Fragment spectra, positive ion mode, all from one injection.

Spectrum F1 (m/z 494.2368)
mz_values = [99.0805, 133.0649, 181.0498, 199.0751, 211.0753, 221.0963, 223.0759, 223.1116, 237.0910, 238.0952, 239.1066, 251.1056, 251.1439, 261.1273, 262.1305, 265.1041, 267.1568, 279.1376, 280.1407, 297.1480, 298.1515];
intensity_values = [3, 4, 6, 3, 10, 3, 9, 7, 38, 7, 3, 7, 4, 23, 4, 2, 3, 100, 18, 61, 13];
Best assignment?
Ion formula C25H36NO9+; adduct and structure open. Estimated probability 1.00. It comes off at 127 s.
Peak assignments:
  181.0498 = C9H9O4+
  211.0753 = C14H11O2+
  223.0759 = C15H11O2+
  223.1116 = C16H15O+
  237.0910 = C16H13O2+
  251.1056 = C17H15O2+
  261.1273 = C19H17O+
  297.1480 = C19H21O3+

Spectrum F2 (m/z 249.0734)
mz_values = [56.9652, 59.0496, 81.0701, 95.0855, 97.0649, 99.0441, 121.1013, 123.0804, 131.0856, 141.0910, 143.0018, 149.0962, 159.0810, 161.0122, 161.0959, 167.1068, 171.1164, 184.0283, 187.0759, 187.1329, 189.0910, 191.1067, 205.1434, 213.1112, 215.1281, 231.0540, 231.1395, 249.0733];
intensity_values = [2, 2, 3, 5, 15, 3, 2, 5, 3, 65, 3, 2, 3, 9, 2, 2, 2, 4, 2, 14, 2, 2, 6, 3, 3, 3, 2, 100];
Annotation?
Ion C11H14NaO5+, likely [M+Na]+ of C11H14O5; structure open. This scan alone may not settle the call. Estimated probability 0.71. It comes off at 122 s.
Peak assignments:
  81.0701 = C6H9+
  95.0855 = C7H11+
  97.0649 = C6H9O+
  99.0441 = C5H7O2+
  123.0804 = C8H11O+
  131.0856 = C10H11+
  141.0910 = C8H13O2+
  249.0733 = precursor

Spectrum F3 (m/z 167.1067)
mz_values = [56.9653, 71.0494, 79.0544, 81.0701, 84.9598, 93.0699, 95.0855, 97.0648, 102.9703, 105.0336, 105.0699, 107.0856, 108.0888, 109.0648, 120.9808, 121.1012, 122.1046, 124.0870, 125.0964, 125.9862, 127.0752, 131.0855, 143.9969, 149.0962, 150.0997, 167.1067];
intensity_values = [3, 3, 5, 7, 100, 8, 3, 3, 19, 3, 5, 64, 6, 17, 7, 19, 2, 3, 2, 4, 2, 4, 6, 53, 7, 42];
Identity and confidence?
Ion formula C10H15O2+; adduct and structure open. Estimated probability 1.00. It comes off at 125 s.
Peak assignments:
  79.0544 = C6H7+ (C4H8O2 lost)
  81.0701 = C6H9+ (C4H6O2 lost)
  93.0699 = C7H9+ (C3H6O2 lost)
  105.0699 = C8H9+ (C2H6O2 lost)
  107.0856 = C8H11+ (C2H4O2 lost)
  109.0648 = C7H9O+ (C3H6O lost)
  121.1012 = C9H13+ (CH2O2 lost)
  149.0962 = C10H13O+ (H2O lost)
  167.1067 = precursor

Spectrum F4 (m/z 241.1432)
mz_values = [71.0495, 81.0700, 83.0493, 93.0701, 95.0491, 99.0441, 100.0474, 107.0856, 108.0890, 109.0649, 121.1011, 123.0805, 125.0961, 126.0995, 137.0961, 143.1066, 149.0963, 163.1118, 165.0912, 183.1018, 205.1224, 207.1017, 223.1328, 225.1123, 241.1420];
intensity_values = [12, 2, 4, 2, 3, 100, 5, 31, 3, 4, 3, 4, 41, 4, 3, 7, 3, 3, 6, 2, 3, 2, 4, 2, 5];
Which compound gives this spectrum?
Ion C13H21O4+, likely [M+H]+ of C13H20O4; structure open. Estimated probability 0.86. It comes off at 126 s.
Possible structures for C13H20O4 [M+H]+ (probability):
  6,6-dimethylundecane-2,5,7,10-tetrone, CC(=O)CCC(=O)C(C)(C)C(=O)CCC(C)=O (in silico), p=0.13
  tridecane-2,5,9,12-tetrone, CC(=O)CCC(=O)CCCC(=O)CCC(C)=O, p=0.08
  CC12CCC3(OO1)C(C)(C)CCC(=O)C3(C)O2, p=0.03
  none of these, p=0.76
Peak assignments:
  71.0495 = C4H7O+
  99.0441 = C5H7O2+
  107.0856 = C8H11+
  123.0805 = C8H11O+
  125.0961 = C8H13O+
  143.1066 = C8H15O2+ (C5H6O2 lost)
  165.0912 = C10H13O2+ (C3H8O2 lost)
  223.1328 = C13H19O3+ (H2O lost)
  241.1420 = precursor

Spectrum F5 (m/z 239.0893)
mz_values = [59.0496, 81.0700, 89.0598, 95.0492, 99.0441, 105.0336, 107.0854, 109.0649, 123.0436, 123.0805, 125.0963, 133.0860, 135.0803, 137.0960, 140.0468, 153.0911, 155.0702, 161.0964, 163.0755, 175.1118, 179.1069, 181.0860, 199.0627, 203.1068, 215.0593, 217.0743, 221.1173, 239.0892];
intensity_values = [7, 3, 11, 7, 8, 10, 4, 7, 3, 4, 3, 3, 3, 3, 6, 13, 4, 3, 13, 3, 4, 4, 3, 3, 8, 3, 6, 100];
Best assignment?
Ion formula probably C10H16NaO5+. Another ion of the same compound would help confirm this. Estimated probability 0.89. It comes off at 127 s.
Peak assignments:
  59.0496 = C3H7O+
  81.0700 = C6H9+
  89.0598 = C4H9O2+
  95.0492 = C6H7O+
  99.0441 = C5H7O2+
  105.0336 = C7H5O+
  107.0854 = C8H11+
  109.0649 = C7H9O+
  123.0436 = C7H7O2+
  123.0805 = C8H11O+
  125.0963 = C8H13O+
  133.0860 = C6H13O3+
  135.0803 = C9H11O+
  137.0960 = C9H13O+
  140.0468 = C7H8O3+•
  153.0911 = C9H13O2+ (CH3NaO3 lost)
  155.0702 = C8H11O3+ (C2H5NaO2 lost)
  163.0755 = C10H11O2+ (H5NaO3 lost)
  181.0860 = C10H13O3+ (H3NaO2 lost)
  239.0892 = precursor

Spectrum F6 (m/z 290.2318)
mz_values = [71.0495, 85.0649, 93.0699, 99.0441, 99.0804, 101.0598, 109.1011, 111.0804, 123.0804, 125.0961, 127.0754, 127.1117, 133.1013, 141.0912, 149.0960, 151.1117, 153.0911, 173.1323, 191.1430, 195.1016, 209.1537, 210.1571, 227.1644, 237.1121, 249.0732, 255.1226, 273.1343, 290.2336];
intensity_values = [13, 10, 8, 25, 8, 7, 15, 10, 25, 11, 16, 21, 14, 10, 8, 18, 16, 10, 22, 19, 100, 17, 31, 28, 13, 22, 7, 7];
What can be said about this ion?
Ion C15H32NO4+, likely [M+NH4]+ of C15H28O4; structure open. Estimated probability 0.80. It comes off at 121 s.
Peak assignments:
  71.0495 = C4H7O+
  85.0649 = C5H9O+
  93.0699 = C7H9+
  99.0441 = C5H7O2+
  99.0804 = C6H11O+
  101.0598 = C5H9O2+
  109.1011 = C8H13+
  111.0804 = C7H11O+
  123.0804 = C8H11O+
  125.0961 = C8H13O+
  127.0754 = C7H11O2+
  127.1117 = C8H15O+
  133.1013 = C10H13+
  141.0912 = C8H13O2+
  149.0960 = C10H13O+
  151.1117 = C10H15O+
  153.0911 = C9H13O2+
  173.1323 = C13H17+
  191.1430 = C13H19O+ (C2H13NO3 lost)
  209.1537 = C13H21O2+ (C2H11NO2 lost)
  227.1644 = C13H23O3+ (C2H9NO lost)
  290.2336 = precursor

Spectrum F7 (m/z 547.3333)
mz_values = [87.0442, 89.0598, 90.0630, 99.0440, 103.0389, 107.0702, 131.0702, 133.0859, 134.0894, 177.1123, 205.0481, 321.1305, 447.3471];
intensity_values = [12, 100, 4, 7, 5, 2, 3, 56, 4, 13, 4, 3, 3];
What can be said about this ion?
[M+H]+ of C24H50O13, probably dodecaethylene glycol, OCCOCCOCCOCCOCCOCCOCCOCCOCCOCCOCCOCCO. Likely class: Organooxygen compounds. Estimated probability 0.83. It comes off at 126 s.
Possible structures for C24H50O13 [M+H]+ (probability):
  dodecaethylene glycol, OCCOCCOCCOCCOCCOCCOCCOCCOCCOCCOCCOCCO, p=0.83
  none of these, p=0.17
Peak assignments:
  87.0442 = C4H7O2+
  89.0598 = C4H9O2+ from *CCOCCO
  99.0440 = C5H7O2+
  103.0389 = C4H7O3+
  133.0859 = C6H13O3+ from *CCOCCOCCO
  177.1123 = C8H17O4+ from *CCOCCOCCOCCO

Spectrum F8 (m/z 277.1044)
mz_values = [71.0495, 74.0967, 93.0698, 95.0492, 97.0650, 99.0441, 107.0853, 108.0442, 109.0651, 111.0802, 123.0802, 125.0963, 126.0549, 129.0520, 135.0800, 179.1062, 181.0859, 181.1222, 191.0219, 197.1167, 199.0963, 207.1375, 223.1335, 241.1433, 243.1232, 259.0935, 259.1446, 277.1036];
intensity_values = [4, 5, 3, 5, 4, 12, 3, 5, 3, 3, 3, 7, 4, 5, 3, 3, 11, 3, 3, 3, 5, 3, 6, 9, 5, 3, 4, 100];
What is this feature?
Ion C13H18NaO5+, likely [M+Na]+ of C13H18O5; structure open. Estimated probability 0.75. It comes off at 124 s.
Peak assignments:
  71.0495 = C4H7O+
  93.0698 = C7H9+
  95.0492 = C6H7O+
  97.0650 = C6H9O+
  99.0441 = C5H7O2+
  107.0853 = C8H11+
  109.0651 = C7H9O+
  111.0802 = C7H11O+
  123.0802 = C8H11O+
  125.0963 = C8H13O+
  129.0520 = C4H10NaO3+
  135.0800 = C9H11O+
  179.1062 = C11H15O2+ (C2H3NaO3 lost)
  181.0859 = C10H13O3+ (C3H5NaO2 lost)
  181.1222 = C11H17O2+ (C2HNaO3 lost)
  197.1167 = C11H17O3+ (C2HNaO2 lost)
  199.0963 = C10H15O4+ (C3H3NaO lost)
  259.0935 = C13H16NaO4+ (H2O lost)
  277.1036 = precursor

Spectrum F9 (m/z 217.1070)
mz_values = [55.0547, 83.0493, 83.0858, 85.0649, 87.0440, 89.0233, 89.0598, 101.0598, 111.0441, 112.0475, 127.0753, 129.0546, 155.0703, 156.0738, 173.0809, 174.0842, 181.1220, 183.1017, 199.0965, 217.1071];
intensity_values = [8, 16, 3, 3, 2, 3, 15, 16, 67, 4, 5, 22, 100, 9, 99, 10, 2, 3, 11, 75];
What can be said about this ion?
Tentatively Lactone G (AA-DEG), O=C1CCCCC(=O)OCCOCCO1 (C10H16O5, [M+H]+). Estimated probability 0.63. It comes off at 126 s.
Possible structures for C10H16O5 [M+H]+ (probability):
  Lactone G (AA-DEG), O=C1CCCCC(=O)OCCOCCO1, p=0.63
  none of these, p=0.37
Peak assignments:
  55.0547 = C4H7+
  83.0493 = C5H7O+
  89.0598 = C4H9O2+
  101.0598 = C5H9O2+
  111.0441 = C6H7O2+
  127.0753 = C7H11O2+ (C3H6O3 lost)
  129.0546 = C6H9O3+ (C4H8O2 lost)
  155.0703 = C8H11O3+ (C2H6O2 lost)
  173.0809 = C8H13O4+ (C2H4O lost)
  199.0965 = C10H15O4+ (H2O lost)
  217.1071 = precursor

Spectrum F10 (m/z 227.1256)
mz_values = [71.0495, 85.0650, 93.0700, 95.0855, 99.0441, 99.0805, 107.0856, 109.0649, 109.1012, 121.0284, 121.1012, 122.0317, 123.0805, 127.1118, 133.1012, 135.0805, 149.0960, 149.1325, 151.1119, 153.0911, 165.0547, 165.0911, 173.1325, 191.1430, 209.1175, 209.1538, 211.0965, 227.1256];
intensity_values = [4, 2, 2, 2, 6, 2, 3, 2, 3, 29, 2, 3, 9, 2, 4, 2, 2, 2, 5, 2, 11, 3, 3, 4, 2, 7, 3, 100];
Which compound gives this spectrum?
Fragments with one fitting formula: 71.0495 C4H7O+. It comes off at 123 s.

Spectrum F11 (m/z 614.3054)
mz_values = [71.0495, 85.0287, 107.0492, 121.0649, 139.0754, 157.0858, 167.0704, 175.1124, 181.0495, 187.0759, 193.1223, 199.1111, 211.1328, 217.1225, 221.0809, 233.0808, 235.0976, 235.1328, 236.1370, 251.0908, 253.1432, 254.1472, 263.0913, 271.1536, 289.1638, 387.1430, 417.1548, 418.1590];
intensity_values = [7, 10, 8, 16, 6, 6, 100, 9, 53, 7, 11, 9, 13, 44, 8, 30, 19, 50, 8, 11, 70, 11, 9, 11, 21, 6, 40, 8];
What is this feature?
Tentatively CC(CC=CCC(C)C(CC(=O)O)OC1OC(COC2OC(C)C(O)C(O)C2O)C(O)C(O)C1O)C(O)CC(=O)O or a related isomer (C26H44O15, [M+NH4]+). Estimated probability 0.51. It comes off at 125 s.
Possible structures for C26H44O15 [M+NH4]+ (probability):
  CC(CC=CCC(C)C(CC(=O)O)OC1OC(COC2OC(C)C(O)C(O)C2O)C(O)C(O)C1O)C(O)CC(=O)O, p=0.12
  none of these, p=0.88
Peak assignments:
  71.0495 = C4H7O+
  85.0287 = C4H5O2+
  107.0492 = C7H7O+
  121.0649 = C8H9O+
  139.0754 = C8H11O2+
  157.0858 = C8H13O3+
  167.0704 = C9H11O3+
  175.1124 = C12H15O+
  181.0495 = C9H9O4+
  187.0759 = C12H11O2+
  193.1223 = C12H17O2+
  199.1111 = C14H15O+
  211.1328 = C12H19O3+
  217.1225 = C14H17O2+
  221.0809 = C12H13O4+
  233.0808 = C13H13O4+
  235.0976 = C13H15O4+
  235.1328 = C14H19O3+
  251.0908 = C13H15O5+
  253.1432 = C14H21O4+
  263.0913 = C14H15O5+
  271.1536 = C14H23O5+
  289.1638 = C14H25O6+

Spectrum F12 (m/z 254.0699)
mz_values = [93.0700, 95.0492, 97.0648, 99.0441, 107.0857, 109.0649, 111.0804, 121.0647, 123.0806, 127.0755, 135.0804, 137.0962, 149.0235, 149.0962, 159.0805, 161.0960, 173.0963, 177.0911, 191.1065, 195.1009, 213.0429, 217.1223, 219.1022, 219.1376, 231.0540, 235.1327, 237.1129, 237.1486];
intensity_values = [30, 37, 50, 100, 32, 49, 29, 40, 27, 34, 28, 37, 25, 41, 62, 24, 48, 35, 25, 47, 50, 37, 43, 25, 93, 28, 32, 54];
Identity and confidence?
Reads as calcium adduct ion (CaC10H16NO4+). Estimated probability 0.54. It comes off at 123 s.

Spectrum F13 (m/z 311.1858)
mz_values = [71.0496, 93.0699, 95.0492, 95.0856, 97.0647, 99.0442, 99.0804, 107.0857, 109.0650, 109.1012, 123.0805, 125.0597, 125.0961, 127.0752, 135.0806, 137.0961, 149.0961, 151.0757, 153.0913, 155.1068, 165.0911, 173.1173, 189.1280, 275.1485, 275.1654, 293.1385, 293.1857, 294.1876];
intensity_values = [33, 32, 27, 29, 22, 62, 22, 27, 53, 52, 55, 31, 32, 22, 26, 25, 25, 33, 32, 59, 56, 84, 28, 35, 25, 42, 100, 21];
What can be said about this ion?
Precursor loses 2 H2O to 275.1654. Fragments with one fitting formula: 109.1012 C8H13+, 107.0857 C8H11+, 95.0856 C7H11+, 93.0699 C7H9+, 71.0496 C4H7O+. It comes off at 124 s.

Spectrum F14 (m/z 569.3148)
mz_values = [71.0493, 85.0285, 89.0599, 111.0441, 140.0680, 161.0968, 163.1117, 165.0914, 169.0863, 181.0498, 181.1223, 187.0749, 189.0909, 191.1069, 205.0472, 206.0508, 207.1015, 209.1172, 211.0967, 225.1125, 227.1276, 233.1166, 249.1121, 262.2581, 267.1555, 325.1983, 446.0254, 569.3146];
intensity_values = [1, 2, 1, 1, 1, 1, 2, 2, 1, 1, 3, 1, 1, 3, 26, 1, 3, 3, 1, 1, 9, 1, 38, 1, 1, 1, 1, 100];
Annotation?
[M+Na]+ of C24H50O13, probably dodecaethylene glycol, OCCOCCOCCOCCOCCOCCOCCOCCOCCOCCOCCOCCO. Likely class: Organooxygen compounds. Another ion of the same compound would help confirm this. Estimated probability 0.78. It comes off at 125 s.
Peak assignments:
  85.0285 = C4H5O2+
  163.1117 = C11H15O+
  165.0914 = C10H13O2+
  181.1223 = C11H17O2+
  191.1069 = C12H15O2+
  207.1015 = C12H15O3+
  209.1172 = C12H17O3+
  227.1276 = C12H19O4+
  249.1121 = C14H17O4+
  569.3146 = precursor

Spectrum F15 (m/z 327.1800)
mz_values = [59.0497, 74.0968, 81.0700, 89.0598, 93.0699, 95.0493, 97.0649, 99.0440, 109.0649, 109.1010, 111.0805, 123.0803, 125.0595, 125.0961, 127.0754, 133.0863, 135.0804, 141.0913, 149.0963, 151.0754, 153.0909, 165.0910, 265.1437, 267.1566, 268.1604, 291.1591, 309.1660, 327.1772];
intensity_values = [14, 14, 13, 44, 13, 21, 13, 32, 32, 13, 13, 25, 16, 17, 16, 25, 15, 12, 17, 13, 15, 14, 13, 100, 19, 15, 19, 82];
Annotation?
Precursor loses 2 H2O to 291.1591. Fragments with one fitting formula: 133.0863 C6H13O3+, 109.1010 C8H13+, 93.0699 C7H9+, 89.0598 C4H9O2+, 81.0700 C6H9+, 74.0968 C4H12N+, 59.0497 C3H7O+. Possible markers: 133.0863 (polyethylene glycol unit), 89.0598 (polyethylene glycol unit). It comes off at 124 s.

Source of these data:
Organism: Homo sapiens
Acquired on: Q Exactive
This injection: method: C18 reverse phase, positive ESI, Q Exactive; extract: ethanol-water (9:1); time: day 4; material: oral cavity swab
